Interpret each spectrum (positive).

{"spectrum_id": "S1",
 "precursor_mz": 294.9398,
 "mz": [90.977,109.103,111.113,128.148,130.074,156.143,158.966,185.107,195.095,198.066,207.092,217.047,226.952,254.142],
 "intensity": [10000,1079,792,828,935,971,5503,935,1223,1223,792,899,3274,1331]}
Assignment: Likely inorganic or metal-containing ion. It comes off at 599 s.

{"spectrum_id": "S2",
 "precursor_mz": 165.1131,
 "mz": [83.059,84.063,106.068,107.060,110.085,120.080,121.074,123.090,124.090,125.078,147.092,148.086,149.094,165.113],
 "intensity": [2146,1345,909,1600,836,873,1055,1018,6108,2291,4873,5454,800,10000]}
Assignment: Composition C8H13N4+; not identified further. This scan alone may not settle the call. It comes off at 598 s.

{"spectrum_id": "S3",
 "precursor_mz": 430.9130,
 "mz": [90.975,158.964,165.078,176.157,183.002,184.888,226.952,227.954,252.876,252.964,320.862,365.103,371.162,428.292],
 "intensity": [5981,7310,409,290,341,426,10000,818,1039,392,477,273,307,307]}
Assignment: Likely inorganic or metal-containing ion. It comes off at 600 s.

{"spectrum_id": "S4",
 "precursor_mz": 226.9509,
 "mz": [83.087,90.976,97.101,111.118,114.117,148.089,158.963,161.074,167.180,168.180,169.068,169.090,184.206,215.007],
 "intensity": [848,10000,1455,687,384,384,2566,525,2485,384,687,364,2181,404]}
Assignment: Reads as salt cluster ion (C3H3O6Na4+). It comes off at 600 s.

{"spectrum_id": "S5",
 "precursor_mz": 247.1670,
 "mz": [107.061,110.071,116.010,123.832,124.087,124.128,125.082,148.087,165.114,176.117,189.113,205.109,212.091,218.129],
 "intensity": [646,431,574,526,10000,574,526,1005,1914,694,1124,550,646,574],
 "annotation": ["C6H7N2+","C5H8N3+","","","C6H10N3+","","C5H9N4+","C8H10N3+","C8H13N4+","C10H14N3+","C10H13N4+","","",""]}
Assignment: Tentative composition C12H19N6+. It comes off at 598 s.

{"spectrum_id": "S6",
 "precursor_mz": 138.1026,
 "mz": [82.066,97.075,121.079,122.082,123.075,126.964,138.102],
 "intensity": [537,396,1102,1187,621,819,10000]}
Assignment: Composition C7H12N3+; not identified further. This scan alone may not settle the call. It comes off at 593 s.

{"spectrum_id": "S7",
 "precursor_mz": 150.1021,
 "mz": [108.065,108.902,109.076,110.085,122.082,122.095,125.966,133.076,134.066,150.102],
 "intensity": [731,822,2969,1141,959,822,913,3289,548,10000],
 "annotation": ["","","C6H9N2+","","","","","C8H9N2+","","C8H12N3+ precursor"]}
Assignment: Composition C8H12N3+; not identified further. This scan alone may not settle the call. It comes off at 598 s.

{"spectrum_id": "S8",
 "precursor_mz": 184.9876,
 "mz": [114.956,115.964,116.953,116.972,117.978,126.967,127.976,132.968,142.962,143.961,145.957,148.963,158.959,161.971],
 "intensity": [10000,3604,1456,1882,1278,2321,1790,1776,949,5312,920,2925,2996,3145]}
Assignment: Likely inorganic or metal-containing ion. It comes off at 601 s.

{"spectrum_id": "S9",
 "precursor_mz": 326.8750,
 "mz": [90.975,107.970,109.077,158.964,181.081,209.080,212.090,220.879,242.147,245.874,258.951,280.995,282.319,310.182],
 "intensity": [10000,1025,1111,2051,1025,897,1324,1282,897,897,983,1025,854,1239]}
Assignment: Reads as salt cluster ion (C2H4O4Cl2F3Na3K+). This scan alone may not settle the call. It comes off at 592 s.

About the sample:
Species named by the depositors: Homo sapiens
Instrument: maXis
Study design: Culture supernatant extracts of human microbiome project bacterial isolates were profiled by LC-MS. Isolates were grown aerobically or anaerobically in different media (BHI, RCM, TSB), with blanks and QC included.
Material: culture supernatant
Strain: Bacillus smithii 7 3 47FAA
Extract: SPE, 100% methanol elution
Method: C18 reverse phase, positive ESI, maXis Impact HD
Setting: aerobic
Medium: brain heart infusion broth
Project: HMP cultures full set
MassIVE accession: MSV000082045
